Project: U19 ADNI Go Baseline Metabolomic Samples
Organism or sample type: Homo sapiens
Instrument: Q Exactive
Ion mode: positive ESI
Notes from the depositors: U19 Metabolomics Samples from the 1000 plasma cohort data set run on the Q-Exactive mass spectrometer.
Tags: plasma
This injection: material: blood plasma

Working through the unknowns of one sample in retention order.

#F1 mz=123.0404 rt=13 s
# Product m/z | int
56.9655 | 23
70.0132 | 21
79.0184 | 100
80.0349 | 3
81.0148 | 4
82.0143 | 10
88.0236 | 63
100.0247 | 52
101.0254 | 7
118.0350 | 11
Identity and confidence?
Likely magnesium adduct ion: MgC4H7N2O+. A better scan would help confirm this. Estimated probability 0.85.

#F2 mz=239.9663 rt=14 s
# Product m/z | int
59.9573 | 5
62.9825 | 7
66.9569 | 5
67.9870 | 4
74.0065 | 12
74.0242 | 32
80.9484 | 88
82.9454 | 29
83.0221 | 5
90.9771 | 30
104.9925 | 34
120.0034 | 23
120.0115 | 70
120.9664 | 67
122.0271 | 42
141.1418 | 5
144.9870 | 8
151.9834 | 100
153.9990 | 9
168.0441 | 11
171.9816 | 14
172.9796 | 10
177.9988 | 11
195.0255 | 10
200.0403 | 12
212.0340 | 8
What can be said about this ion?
Reads as inorganic or metal-containing ion. A better scan would help confirm this. Estimated probability 0.78.

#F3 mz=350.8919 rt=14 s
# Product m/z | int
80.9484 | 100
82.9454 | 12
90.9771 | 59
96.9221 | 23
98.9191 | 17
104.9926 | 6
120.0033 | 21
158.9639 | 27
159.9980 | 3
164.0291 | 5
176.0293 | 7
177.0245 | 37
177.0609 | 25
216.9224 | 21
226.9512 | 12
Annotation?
Reads as inorganic or metal-containing ion. Estimated probability 0.80.

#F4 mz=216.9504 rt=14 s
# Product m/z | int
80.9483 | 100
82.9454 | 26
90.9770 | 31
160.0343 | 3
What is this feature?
Reads as inorganic or metal-containing ion. A better scan would help confirm this. Estimated probability 0.78.

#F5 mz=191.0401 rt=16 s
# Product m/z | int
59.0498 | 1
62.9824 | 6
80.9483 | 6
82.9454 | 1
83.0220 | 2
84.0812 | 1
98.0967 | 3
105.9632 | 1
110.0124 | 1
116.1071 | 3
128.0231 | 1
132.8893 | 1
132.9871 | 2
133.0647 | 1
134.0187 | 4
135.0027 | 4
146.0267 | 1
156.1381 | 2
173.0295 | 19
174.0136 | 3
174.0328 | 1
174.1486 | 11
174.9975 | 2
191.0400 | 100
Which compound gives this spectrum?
Precursor loses NH3 to 174.0136, H2O to 173.0295. No confident formula. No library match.

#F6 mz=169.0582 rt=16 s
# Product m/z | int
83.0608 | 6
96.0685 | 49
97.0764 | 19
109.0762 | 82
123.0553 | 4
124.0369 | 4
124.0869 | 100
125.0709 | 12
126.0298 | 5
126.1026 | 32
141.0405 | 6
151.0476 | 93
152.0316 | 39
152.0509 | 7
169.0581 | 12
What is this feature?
Precursor loses NH3 to 152.0316, H2O to 151.0476. Ion formula C5H10N2NaO3+; adduct and structure open.

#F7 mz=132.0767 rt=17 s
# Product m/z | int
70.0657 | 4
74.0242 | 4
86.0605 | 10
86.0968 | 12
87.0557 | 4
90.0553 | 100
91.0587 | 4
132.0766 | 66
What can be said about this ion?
[M+H]+ of C4H9N3O2, probably Creatine, CN(CC(=O)O)C(=N)N. Estimated probability 0.89.
Chance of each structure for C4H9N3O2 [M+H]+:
0.89 Creatine, CN(CC(=O)O)C(=N)N
0.11 none of these

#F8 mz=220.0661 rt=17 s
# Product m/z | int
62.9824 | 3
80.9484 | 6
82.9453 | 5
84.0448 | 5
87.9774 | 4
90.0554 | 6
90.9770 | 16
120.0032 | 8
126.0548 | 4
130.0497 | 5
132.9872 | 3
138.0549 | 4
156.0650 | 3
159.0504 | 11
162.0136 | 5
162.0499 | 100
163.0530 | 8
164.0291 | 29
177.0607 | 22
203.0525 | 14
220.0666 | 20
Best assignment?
Precursor loses HNCO to 177.0607. Small ions: 90.0554 C3H8NO2+. No confident formula. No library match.

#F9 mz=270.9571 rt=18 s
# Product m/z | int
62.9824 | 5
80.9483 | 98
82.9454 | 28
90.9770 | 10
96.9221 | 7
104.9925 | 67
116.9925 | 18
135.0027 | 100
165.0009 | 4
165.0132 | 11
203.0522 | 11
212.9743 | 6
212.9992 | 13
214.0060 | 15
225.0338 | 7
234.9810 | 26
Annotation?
Reads as inorganic or metal-containing ion. A better scan would help confirm this. Estimated probability 0.78.

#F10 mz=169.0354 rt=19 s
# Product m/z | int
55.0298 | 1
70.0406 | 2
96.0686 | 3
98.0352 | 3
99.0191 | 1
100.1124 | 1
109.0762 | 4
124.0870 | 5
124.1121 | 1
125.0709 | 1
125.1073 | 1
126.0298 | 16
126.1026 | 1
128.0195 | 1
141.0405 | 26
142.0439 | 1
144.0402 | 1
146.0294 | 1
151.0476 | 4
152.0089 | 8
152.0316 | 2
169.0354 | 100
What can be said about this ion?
Precursor loses NH3 to 152.0089, CO to 141.0405, HNCO to 126.0298. [M+H]+ of C5H4N4O3, probably Uric acid, O=c1[nH]c(=O)c2[nH]c(O)nc2[nH]1. Likely class: Imidazopyrimidines. Estimated probability 0.79.
Chance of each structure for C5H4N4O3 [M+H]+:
0.79 Uric acid, O=c1[nH]c(=O)c2[nH]c(O)nc2[nH]1
0.05 2,4-dihydro-1H-pyrazolo[4,3-d]pyrimidine-3,5,7-trione, O=c1[nH]c(=O)c2[nH][nH]c(=O)c2[nH]1
0.16 none of these

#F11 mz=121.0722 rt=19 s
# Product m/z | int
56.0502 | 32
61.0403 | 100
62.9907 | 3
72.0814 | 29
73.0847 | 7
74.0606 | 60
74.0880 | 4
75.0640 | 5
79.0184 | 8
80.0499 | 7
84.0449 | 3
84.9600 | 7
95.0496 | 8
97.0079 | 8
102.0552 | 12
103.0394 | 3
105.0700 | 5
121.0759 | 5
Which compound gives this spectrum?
Best ion formula, uncertain: C2H9N4O2+. This spectrum alone may not be enough to confirm it. Some main peaks are unassigned, so the spectrum may be mixed.

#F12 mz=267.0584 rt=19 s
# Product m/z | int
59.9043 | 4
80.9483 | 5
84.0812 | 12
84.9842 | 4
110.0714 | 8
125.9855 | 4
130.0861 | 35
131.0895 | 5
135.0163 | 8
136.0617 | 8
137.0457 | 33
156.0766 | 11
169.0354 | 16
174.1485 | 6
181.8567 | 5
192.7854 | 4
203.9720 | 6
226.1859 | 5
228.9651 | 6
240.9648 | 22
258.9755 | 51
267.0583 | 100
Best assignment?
Precursor loses C5H8O4 to 135.0163. Best ion formula, uncertain: C9H12N2NaO6+. Another ion of the same compound would help confirm this.

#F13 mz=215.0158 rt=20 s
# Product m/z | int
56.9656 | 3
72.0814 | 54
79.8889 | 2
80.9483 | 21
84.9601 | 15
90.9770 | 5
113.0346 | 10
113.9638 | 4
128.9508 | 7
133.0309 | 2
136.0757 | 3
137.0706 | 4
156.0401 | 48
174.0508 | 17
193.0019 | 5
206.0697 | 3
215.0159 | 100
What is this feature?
Best ion formula, uncertain: C6H8NaO7+. A better scan would help confirm this. Some main peaks are unassigned, so the spectrum may be mixed.

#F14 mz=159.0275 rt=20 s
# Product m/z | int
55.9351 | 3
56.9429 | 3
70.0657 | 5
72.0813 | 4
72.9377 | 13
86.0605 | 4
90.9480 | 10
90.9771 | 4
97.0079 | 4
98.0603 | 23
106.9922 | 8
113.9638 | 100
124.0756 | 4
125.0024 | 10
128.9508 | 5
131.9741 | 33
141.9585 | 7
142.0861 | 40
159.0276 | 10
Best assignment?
Reads as inorganic or metal-containing ion. A better scan would help confirm this. Estimated probability 0.78.

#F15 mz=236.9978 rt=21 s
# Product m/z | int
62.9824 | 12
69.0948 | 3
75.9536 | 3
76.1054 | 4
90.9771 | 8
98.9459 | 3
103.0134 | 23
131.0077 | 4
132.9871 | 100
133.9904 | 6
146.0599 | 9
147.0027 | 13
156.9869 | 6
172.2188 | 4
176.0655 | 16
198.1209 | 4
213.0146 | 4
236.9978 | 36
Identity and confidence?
Reads as inorganic or metal-containing ion. A better scan would help confirm this. Estimated probability 0.78.

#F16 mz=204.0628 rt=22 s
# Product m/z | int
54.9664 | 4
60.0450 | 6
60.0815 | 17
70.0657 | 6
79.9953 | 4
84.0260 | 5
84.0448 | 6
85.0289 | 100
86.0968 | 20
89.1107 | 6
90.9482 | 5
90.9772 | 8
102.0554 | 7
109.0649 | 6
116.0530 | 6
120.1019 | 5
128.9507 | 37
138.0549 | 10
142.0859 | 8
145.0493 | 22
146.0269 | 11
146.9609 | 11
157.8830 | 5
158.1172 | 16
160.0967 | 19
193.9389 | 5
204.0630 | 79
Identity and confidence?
Small ions: 145.0493 C6H9O4+, 138.0549 C7H8NO2+, 109.0649 C7H9O+, 102.0554 C4H8NO2+, 85.0289 C4H5O2+. No confident formula. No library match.

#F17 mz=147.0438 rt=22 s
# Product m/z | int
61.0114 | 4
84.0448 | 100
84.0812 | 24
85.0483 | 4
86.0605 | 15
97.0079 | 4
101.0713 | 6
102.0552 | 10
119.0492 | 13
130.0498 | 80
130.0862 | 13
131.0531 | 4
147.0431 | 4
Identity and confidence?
Precursor loses CO to 119.0492. Small ions: 86.0605 C4H8NO+, 84.0812 C5H10N+, 84.0448 C4H6NO+. No confident formula. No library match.

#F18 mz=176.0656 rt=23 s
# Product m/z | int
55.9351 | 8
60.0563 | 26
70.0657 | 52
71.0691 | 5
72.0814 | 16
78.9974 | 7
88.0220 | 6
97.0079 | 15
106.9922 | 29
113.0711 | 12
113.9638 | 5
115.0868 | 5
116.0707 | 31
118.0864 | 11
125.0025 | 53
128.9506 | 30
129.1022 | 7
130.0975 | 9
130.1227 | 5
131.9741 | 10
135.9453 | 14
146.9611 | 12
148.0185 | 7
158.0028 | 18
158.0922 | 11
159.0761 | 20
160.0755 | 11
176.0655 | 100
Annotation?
Small ions: 113.0711 C5H9N2O+. No confident formula. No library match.

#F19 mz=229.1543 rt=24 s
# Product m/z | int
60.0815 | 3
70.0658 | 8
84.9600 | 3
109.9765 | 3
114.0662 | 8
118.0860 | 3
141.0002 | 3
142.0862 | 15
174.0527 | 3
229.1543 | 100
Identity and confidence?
C11H21N2O3+; most likely C11H20N2O3 as [M+H]+. No structure assigned. Estimated probability 0.70.
